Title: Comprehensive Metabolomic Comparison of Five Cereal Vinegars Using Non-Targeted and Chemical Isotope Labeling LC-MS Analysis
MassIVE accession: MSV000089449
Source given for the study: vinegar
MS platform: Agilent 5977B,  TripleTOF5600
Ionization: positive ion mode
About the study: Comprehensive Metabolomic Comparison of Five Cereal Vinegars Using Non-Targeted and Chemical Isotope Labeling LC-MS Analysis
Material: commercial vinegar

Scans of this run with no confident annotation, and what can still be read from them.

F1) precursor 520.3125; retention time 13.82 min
strong (>30%): 86.0948 120.0825 233.1593 260.1575 [C20H20+•] 261.1684 281.0406 282.0424 374.2473 445.2704 [C25H37N2O5+ loss of CH5N3O] 520.3156 [C26H42N5O6+ (precursor)]
Annotation: Tentative composition C26H42N5O6+. Estimated probability 0.66.
Possible structures for C26H41N5O6 [M+H]+ (probability): CCC(C)C(NC(=O)C(C)NC(=O)CNC(=O)C(N)Cc1ccccc1)C(=O)NC(CC(C)C)C(=O)O (0.10) | CCC(C)C(N)C(=O)NC(Cc1ccccc1)C(=O)NC(CC(C)C)C(=O)NCC(=O)NC(C)C(=O)O (0.05) | CC(C)CC(N)C(=O)NC(Cc1ccccc1)C(=O)NC(CC(C)C)C(=O)NC(C)C(=O)NCC(=O)O (in silico) (0.04) | not listed (0.81)

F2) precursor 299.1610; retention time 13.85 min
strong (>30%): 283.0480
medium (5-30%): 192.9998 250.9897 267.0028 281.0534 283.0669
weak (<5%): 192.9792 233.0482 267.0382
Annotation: Tentative composition C17H24NaO3+. Some main peaks are unassigned, so the spectrum may be mixed.

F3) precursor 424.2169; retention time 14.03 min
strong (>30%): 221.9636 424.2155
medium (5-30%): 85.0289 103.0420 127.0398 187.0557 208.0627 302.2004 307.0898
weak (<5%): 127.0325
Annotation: Fragments with one fitting formula: 127.0398 C6H7O3+, 85.0289 C4H5O2+.

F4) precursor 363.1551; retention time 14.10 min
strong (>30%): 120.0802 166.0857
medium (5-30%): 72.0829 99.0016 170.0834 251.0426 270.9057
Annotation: Candidate ion formulas, none certain: C18H23N2O6+, score 0.35.

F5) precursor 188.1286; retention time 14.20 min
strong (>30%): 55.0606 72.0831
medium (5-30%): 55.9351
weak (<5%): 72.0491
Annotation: Tentative composition C9H18NO3+. Some main peaks are unassigned, so the spectrum may be mixed.

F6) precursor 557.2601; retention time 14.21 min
strong (>30%): 136.0743 201.1191 229.1176 [C10H17N2O4+] 329.1418 [C22H19NO2+•] 329.1583 392.1880 [C24H26NO4+]
medium (5-30%): 183.1132 [C9H15N2O2+] 312.1234 [C18H18NO4+] 392.1711 [C20H26NO7+] 557.2567 [C28H37N4O8+ (precursor)]
Annotation: Likely formula C28H36N4O8 ([M+H]+, ion C28H37N4O8+). Likely class: Polypeptides. A better scan would help confirm this. Estimated probability 0.93.
Possible structures for C28H36N4O8 [M+H]+ (probability): CC(C)C(N)C(=O)NC(CCC(=O)O)C(=O)NC(Cc1ccc(O)cc1)C(=O)NC(Cc1ccccc1)C(=O)O (0.21) | not listed (0.79)

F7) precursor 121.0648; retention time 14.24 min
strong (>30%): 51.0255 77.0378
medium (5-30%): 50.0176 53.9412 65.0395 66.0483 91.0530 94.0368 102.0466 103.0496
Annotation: Fragments with one fitting formula: 65.0395 C5H5+.

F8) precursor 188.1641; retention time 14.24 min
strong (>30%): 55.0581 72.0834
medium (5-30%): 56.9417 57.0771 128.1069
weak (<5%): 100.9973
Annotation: Likely formula C10H21NO2 ([M+H]+, ion C10H22NO2+). Some main peaks are unassigned, so the spectrum may be mixed.

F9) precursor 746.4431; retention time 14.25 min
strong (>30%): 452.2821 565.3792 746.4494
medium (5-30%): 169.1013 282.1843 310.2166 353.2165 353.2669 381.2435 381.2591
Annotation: Fragments with one fitting formula: 169.1013 C13H13+.

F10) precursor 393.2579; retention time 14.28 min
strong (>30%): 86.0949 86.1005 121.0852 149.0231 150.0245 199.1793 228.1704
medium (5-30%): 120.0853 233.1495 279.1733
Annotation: Tentative composition C21H34N3O4+. The selected precursor is its M+1 isotope peak.

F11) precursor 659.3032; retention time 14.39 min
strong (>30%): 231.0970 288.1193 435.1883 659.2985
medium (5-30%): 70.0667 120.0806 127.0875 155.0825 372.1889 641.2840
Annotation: Fragments with one fitting formula: 127.0875 C6H11N2O+, 120.0806 C8H10N+. Possible markers: 120.0806 (phenylalanine immonium).

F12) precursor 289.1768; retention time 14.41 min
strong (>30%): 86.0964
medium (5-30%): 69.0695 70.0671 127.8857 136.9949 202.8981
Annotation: Neutral losses: C8H13NO5 to 86.0964. Fragments with one fitting formula: 86.0964 C5H12N+, 69.0695 C5H9+. Possible markers: 86.0964 (leucine or isoleucine immonium).

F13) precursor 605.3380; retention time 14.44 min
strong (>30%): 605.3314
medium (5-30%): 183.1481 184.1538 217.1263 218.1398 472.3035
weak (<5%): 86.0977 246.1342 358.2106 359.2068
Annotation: Likely formula C30H45N5O8 ([M+H]+, ion C30H46N5O8+). The selected precursor is its M+1 isotope peak. Estimated probability 0.73.

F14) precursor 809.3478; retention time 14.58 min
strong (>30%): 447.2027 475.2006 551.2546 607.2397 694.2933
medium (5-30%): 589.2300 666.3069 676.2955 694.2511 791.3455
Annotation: Tentative composition C41H50N6NaO10+. Estimated probability 0.58.

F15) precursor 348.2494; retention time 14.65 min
strong (>30%): 86.0965 [C5H12N+] 118.0885 158.1167 [C8H16NO2+]
medium (5-30%): 69.0724 186.1091 302.0911 303.1803 303.2030
weak (<5%): 171.1142 217.1538 [C10H21N2O3+]
Annotation: Tentative composition C16H34N3O5+. Estimated probability 0.72.

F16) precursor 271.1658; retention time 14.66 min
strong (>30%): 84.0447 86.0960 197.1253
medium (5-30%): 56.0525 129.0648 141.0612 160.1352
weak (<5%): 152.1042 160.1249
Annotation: Fragments with one fitting formula: 86.0960 C5H12N+, 84.0447 C4H6NO+. Possible markers: 86.0960 (leucine or isoleucine immonium), 84.0447 (glutamate or glutamine fragment).

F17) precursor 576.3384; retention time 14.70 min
strong (>30%): 263.1391 [C14H19N2O3+] 350.1713 [C17H24N3O5+] 576.3412 [C29H46N5O7+ (precursor)]
medium (5-30%): 70.0670 157.0973 [C7H13N2O2+] 185.0922 [C8H13N2O3+] 199.1802 [C11H23N2O+] 314.2036 [C10H28N5O6+] 332.1621 [C17H22N3O4+] 558.3312 [C29H44N5O6+ loss of H2O]
Annotation: Likely formula C29H45N5O7 ([M+H]+, ion C29H46N5O7+). Likely class: Polypeptides. A better scan would help confirm this. Estimated probability 0.93.

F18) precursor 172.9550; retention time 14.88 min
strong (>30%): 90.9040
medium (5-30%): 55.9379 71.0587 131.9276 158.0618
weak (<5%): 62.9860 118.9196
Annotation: Likely inorganic or metal-containing ion. Estimated probability 0.80.

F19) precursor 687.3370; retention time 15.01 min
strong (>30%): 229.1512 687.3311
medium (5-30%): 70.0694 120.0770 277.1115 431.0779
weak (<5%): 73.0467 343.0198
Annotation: Candidate ion formulas, none certain: C39H51N4O3S2+, score 0.09.

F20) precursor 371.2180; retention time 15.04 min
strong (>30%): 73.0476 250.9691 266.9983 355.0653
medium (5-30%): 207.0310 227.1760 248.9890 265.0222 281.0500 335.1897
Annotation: Likely siloxane background ion. Estimated probability 0.95.

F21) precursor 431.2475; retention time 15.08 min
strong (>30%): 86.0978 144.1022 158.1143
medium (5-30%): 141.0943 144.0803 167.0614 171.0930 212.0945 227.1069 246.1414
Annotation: Fragments with one fitting formula: 86.0978 C5H12N+. Possible markers: 86.0978 (leucine or isoleucine immonium).

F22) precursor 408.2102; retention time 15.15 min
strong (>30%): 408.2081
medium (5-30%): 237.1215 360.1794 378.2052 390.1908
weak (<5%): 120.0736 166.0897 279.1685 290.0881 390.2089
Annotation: Tentative composition C18H31N3NaO6+. Another ion of the same compound would help confirm this.

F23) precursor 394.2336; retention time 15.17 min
strong (>30%): 173.1233 194.1142 [C6H16N3O4+]
medium (5-30%): 84.0504 120.0782 128.1060 [C7H14NO+] 311.1455 376.2072
weak (<5%): 55.0561 214.9216
Annotation: Tentative composition C20H32N3O5+. Estimated probability 0.77.
Possible structures for C20H31N3O5 [M+H]+ (probability): CCOC(=O)C(Cc1ccccc1)NC(=O)C(CC(C)C)NC(=O)C(N)CO (in silico) (0.12) | CCOC(=O)C(Cc1ccccc1)NC(=O)C(NC(=O)C(N)CO)C(C)CC (in silico) (0.04) | not listed (0.84)

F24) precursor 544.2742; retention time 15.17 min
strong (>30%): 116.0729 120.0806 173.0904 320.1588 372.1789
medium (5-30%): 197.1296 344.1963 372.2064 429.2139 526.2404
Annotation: Fragments with one fitting formula: 120.0806 C8H10N+. Possible markers: 120.0806 (phenylalanine immonium).

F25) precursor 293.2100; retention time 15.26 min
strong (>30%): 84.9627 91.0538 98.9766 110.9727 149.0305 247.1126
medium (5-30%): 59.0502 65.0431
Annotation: Tentative composition C18H29O3+. A better scan would help confirm this.

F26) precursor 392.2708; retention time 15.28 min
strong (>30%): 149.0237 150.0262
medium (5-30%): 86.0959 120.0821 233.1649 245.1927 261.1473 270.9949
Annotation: Fragments with one fitting formula: 120.0821 C8H10N+, 86.0959 C5H12N+. Possible markers: 86.0959 (leucine or isoleucine immonium).

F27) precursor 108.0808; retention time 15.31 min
strong (>30%): 65.0377 [C5H5+ loss of C2H5N] 91.0529 92.0517 93.0586 [C6H7N+•] 108.0821 [C7H10N+ (precursor)]
medium (5-30%): 51.0252 66.0471 66.0514 67.0461 79.0451
Annotation: Tentative composition C7H10N+. The call may need more than this one scan. Estimated probability 0.83.

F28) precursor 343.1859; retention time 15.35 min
strong (>30%): 86.0978 [C5H12N+] 184.0988 [C12H12N2+•]
medium (5-30%): 57.0749 69.0747
weak (<5%): 101.0269
Annotation: Likely formula C16H26N2O6 ([M+H]+, ion C16H27N2O6+). Estimated probability 0.72.
Possible structures for C16H26N2O6 [M+H]+ (probability): CC(C)CC1NC(=O)C(C(C)C)NC(=O)COC(=O)C(C)OC1=O (in silico) (0.10) | not listed (0.90)

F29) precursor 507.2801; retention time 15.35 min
strong (>30%): 201.1232 [C9H17N2O3+] 229.1210
medium (5-30%): 86.0959 [C5H12N+] 120.0845 141.1022 [C7H13N2O+] 156.1024 [C8H14NO2+] 166.0879 279.1646 279.1786
weak (<5%): 342.2153
Annotation: [M+H]+ of C25H38N4O7; a weak lead is CC(C)CC(NC(=O)C(NC(=O)C(N)CCC(=O)O)C(C)C)C(=O)NC(Cc1ccccc1)C(=O)O or something close to it. Likely class: Polypeptides. Estimated probability 0.52.

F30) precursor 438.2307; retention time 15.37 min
strong (>30%): 299.1997 [C20H27O2+] 317.2104 [C20H29O3+]
medium (5-30%): 131.0869 [C10H11+] 145.0997 147.0800 [C10H11O+] 173.1279 253.1904 271.2112 [C16H31OS+] 281.1816 [C16H27NOS+•] 281.1977 [C16H27NO3+•]
Annotation: Tentative composition C23H36NO5S+. Estimated probability 0.60.
